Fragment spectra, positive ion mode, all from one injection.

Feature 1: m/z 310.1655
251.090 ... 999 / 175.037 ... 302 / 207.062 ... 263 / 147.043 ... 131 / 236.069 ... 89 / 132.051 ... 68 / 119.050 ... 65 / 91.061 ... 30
Ion formula probably C16H24NO5+. This spectrum alone may not be enough to confirm it. Eluted at 47 s.
Peaks:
- 251.090 = C13H15O5+

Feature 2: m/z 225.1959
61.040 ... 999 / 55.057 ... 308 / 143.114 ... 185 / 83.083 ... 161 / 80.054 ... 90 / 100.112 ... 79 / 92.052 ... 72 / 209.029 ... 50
Ion formula probably C13H25N2O+. This spectrum alone may not be enough to confirm it. Eluted at 47 s.
Structure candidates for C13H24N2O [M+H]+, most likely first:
- 0.53 Dicyclohexylurea, O=C(NC1CCCCC1)NC1CCCCC1
- 0.47 something else
Peaks:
- 100.112 = C6H14N+

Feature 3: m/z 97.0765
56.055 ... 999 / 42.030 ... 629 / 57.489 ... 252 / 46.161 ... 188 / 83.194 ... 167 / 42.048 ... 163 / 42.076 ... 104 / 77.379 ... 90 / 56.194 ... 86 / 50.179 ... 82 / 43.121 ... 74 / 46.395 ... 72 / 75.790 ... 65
Ion formula probably C5H9N2+. Some main peaks are unassigned, so the spectrum may be mixed. Eluted at 47 s.

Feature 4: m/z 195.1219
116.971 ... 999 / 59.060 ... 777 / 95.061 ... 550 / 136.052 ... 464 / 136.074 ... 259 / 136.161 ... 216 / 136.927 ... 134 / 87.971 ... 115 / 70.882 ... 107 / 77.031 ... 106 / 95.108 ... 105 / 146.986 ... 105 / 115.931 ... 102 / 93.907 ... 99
Fragments with one fitting formula: 59.060 C2H7N2+. Eluted at 49 s.

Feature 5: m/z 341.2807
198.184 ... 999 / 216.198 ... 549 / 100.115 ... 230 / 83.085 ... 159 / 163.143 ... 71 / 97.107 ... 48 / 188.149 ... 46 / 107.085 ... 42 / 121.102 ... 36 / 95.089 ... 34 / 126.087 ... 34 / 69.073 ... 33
Tentatively CUDA (internal standard), O=C(O)CCCCCCCCCCCNC(=O)NC1CCCCC1 or a related isomer (C19H36N2O3, [M+H]+). A better scan would help confirm this. Eluted at 52 s.
Structure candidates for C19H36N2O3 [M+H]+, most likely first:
- 0.36 CUDA (internal standard), O=C(O)CCCCCCCCCCCNC(=O)NC1CCCCC1
- 0.64 something else
Peaks:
- 83.085 = C6H11+
- 107.085 = C8H11+
- 198.184 = C12H24NO+

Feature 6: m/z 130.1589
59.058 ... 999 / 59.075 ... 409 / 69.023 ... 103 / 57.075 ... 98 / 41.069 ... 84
Ion formula probably C8H20N+. Some main peaks are unassigned, so the spectrum may be mixed. Eluted at 66 s.

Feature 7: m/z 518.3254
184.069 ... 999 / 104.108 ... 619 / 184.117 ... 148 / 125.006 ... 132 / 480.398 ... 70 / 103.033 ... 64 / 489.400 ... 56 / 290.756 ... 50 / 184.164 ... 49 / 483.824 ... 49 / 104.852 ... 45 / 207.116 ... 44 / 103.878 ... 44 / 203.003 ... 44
The ion is C26H49NO7P+. Some main peaks are unassigned, so the spectrum may be mixed. Eluted at 69 s.

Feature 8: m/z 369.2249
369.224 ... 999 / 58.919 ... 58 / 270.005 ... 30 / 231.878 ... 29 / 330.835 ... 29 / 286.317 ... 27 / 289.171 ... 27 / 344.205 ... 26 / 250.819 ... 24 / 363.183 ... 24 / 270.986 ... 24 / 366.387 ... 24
Ion formula probably C18H34NaO6+. This ion alone may not settle the call. Eluted at 74 s.

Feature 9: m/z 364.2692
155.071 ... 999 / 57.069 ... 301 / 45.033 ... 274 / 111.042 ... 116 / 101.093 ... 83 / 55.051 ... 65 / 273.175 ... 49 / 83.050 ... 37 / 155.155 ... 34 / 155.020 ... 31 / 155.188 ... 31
Fragments with one fitting formula: 57.069 C4H9+, 45.033 C2H5O+. Eluted at 74 s.

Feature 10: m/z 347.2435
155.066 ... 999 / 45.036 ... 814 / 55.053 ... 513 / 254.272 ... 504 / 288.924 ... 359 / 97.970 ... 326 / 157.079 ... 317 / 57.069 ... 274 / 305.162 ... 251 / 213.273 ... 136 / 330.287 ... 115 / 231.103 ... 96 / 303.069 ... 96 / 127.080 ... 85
Ion formula probably C18H35O6+. A better scan would help confirm this. Some main peaks are unassigned, so the spectrum may be mixed. Eluted at 74 s.

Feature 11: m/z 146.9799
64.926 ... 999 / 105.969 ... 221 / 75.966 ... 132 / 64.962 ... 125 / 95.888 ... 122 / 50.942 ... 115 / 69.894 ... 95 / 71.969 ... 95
Likely inorganic or metal-containing ion. Eluted at 78 s.

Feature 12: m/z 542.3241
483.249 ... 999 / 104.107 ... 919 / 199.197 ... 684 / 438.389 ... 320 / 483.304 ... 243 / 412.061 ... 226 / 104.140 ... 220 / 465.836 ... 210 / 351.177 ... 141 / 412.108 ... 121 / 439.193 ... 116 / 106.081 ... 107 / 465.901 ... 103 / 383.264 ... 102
Tentatively the lipid LPC 20:5 (C28H48NO7P, [M+H]+). Eluted at 81 s.

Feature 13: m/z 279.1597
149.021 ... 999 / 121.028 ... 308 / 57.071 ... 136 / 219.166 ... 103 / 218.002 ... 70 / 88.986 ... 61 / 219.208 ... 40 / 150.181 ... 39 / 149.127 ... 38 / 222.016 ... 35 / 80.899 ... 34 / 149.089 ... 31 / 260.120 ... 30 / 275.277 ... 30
C16H23O4+; most likely C16H22O4 as [M+H]+. No structure assigned. Some main peaks are unassigned, so the spectrum may be mixed. Eluted at 81 s.

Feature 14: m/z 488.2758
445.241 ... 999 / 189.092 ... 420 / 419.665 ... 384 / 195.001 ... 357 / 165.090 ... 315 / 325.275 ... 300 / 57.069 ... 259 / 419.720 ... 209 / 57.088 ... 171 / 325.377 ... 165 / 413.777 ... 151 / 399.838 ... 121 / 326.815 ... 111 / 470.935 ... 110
Ion formula probably C22H44NNaO7P+. This ion alone may not settle the call. Some main peaks are unassigned, so the spectrum may be mixed. Eluted at 88 s.

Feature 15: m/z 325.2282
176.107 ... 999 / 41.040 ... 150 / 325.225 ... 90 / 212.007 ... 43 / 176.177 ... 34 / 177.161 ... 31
Ion formula probably C21H29N2O+. Eluted at 90 s.
Peaks:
- 176.107 = C11H14NO+
- 325.225 = C21H29N2O+ (precursor)

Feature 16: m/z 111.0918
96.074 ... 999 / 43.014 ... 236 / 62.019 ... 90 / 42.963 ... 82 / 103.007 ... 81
The ion is C6H11N2+. Some main peaks are unassigned, so the spectrum may be mixed. Eluted at 91 s.

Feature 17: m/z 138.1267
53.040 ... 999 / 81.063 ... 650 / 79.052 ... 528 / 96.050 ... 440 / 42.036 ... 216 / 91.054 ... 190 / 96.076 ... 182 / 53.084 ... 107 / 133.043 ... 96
Neutral losses: C3H9N to 79.052. Eluted at 91 s.

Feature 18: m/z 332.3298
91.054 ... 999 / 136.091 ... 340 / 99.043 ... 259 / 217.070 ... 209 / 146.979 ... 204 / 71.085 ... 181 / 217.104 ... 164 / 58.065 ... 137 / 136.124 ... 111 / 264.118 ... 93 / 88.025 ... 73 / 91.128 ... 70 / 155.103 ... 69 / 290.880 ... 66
Fragments with one fitting formula: 91.054 C7H7+, 71.085 C5H11+, 58.065 C3H8N+. Commonly read as 91.054 (benzyl or tropylium), though other structures fit. Eluted at 94 s.

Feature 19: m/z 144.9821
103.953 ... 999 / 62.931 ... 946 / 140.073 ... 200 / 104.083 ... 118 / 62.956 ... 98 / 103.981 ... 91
Likely inorganic or metal-containing ion. Eluted at 97 s.

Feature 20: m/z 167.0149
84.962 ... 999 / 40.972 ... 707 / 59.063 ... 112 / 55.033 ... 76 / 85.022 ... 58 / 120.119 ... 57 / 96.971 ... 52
Likely inorganic or metal-containing ion. Eluted at 99 s.

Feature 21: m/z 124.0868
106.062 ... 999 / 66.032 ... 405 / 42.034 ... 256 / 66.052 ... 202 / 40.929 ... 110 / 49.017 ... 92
The ion is C6H10N3+. A better scan would help confirm this. Some main peaks are unassigned, so the spectrum may be mixed. Eluted at 103 s.

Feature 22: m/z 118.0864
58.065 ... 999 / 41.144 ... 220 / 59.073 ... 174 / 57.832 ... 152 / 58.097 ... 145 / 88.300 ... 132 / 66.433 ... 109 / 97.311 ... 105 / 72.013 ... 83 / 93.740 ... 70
The ion is C5H12NO2+. Eluted at 103 s.
Peaks:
- 58.065 = C3H8N+

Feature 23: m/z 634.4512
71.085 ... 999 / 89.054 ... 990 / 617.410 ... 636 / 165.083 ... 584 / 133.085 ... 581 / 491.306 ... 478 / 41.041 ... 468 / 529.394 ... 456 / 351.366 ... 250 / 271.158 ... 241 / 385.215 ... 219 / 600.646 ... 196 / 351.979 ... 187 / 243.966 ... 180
Fragments with one fitting formula: 71.085 C5H11+. Eluted at 103 s.

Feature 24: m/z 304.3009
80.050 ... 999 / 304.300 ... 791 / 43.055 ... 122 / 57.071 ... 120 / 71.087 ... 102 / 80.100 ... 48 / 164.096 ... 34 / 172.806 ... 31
Tentative formulas, best first: C21H38N+ (score 0.35, explains 31%). Fragments with one fitting formula: 80.050 C5H6N+. Eluted at 108 s.

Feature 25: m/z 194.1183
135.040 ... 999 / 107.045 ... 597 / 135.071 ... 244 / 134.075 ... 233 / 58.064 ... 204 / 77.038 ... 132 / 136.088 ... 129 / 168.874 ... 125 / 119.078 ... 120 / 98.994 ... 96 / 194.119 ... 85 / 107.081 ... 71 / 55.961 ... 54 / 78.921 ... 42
The ion is C11H16NO2+. A better scan would help confirm this. Some main peaks are unassigned, so the spectrum may be mixed. Eluted at 108 s.

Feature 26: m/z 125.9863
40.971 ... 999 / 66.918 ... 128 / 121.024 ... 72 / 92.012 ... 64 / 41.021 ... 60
Likely inorganic or metal-containing ion. Eluted at 114 s.

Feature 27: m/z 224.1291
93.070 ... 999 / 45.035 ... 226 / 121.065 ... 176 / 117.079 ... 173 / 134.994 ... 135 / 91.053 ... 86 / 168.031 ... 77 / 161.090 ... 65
Ion formula probably C12H18NO3+. Eluted at 124 s.
Peaks:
- 93.070 = C7H9+
- 121.065 = C8H9O+

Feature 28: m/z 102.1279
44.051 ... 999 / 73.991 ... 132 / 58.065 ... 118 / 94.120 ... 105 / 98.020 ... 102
C6H16N+; most likely C6H15N as [M+H]+. No structure assigned. Some main peaks are unassigned, so the spectrum may be mixed. Eluted at 125 s.

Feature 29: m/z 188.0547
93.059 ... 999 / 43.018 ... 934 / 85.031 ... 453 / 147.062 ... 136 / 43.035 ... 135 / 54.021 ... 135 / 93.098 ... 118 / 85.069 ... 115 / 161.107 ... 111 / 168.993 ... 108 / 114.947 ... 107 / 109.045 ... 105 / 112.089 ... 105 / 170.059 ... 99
Fragments with one fitting formula: 43.018 C2H3O+. Eluted at 141 s.

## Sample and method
Organism: Arabidopsis thaliana
Study design: Arabidopsis lines carrying introduced genes (lines 111 and 133) are compared with wild-type control plants by untargeted metabolomics and lipidomics.
This injection: method: Q-TOF positive MS/MS; genotype: transgenic line 133 (introduced gene)
Study: Metabolomics Workbench ST000320 - GNPS - Single treatment gene impact on Arabidopsis metabolites
Keywords: Metabolomics Workbench, ST000320, Metabolomics
